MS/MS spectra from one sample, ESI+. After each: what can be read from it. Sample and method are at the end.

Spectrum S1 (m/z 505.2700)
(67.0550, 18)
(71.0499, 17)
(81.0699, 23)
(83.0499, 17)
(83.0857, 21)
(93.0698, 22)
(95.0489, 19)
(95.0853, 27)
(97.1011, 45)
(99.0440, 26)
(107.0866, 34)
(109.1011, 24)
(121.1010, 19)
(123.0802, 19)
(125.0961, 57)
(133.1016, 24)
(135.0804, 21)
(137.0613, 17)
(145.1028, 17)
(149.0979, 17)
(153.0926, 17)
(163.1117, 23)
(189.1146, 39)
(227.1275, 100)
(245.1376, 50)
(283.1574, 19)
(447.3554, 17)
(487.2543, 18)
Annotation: Low-mass fragments fit 133.1016 C10H13+, 121.1010 C9H13+, 109.1011 C8H13+, 107.0866 C8H11+, 97.1011 C7H13+, 95.0853 C7H11+, 93.0698 C7H9+, 83.0857 C6H11+, 83.0499 C5H7O+, 81.0699 C6H9+, 71.0499 C4H7O+, 67.0550 C5H7+. Ranked ion formulas (unconfirmed): C30H37N2O5+, score 0.14. RT 3.8 min.

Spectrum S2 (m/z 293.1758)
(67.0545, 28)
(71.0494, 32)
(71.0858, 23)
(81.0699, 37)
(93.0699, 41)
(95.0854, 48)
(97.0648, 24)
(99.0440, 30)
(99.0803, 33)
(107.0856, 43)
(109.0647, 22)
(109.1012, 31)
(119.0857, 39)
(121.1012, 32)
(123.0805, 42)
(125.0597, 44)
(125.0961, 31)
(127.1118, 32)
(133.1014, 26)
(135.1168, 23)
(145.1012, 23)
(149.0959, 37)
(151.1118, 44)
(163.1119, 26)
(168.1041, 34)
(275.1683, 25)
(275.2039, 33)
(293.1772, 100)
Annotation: Tentative composition C17H25O4+. RT 3.8 min.
Peaks: 67.0545 = C5H7+; 71.0494 = C4H7O+; 71.0858 = C5H11+; 81.0699 = C6H9+; 93.0699 = C7H9+; 95.0854 = C7H11+; 97.0648 = C6H9O+; 99.0440 = C5H7O2+; 99.0803 = C6H11O+; 107.0856 = C8H11+; 109.0647 = C7H9O+; 109.1012 = C8H13+; 119.0857 = C9H11+; 121.1012 = C9H13+; 125.0597 = C7H9O2+; 127.1118 = C8H15O+; 133.1014 = C10H13+; 135.1168 = C10H15+; 145.1012 = C11H13+; 149.0959 = C10H13O+; 151.1118 = C10H15O+; 163.1119 = C11H15O+; 293.1772 = C17H25O4+ precursor
Structure candidates for C17H24O4 [M+H]+, most likely first: CC(=O)OC1CCC(C)(C)C2CC=C(C=O)C(C=O)C12C: 0.12; CC1(C)CC(=O)C(CC2C(=O)CC(C)(C)CC2=O)C(=O)C1: 0.03; other: 0.85

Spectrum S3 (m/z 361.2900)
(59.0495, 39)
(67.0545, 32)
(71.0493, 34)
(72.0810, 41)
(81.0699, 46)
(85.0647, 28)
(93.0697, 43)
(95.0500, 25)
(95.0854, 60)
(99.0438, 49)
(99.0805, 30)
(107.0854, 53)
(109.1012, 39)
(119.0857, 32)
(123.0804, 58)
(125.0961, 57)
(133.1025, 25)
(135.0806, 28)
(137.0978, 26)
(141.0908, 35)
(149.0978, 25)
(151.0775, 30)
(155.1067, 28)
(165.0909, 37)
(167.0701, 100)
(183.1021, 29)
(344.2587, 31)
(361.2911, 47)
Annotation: Low-mass fragments fit 119.0857 C9H11+, 109.1012 C8H13+, 107.0854 C8H11+, 95.0854 C7H11+, 95.0500 C6H7O+, 93.0697 C7H9+, 81.0699 C6H9+, 72.0810 C4H10N+, 67.0545 C5H7+, 59.0495 C3H7O+. RT 3.8 min.

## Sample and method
Source: Homo sapiens
Acquired on: Q Exactive
Preparation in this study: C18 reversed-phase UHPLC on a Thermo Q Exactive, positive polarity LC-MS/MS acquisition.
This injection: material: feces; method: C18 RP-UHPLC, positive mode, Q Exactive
Study: ONR HumanStudy
Repository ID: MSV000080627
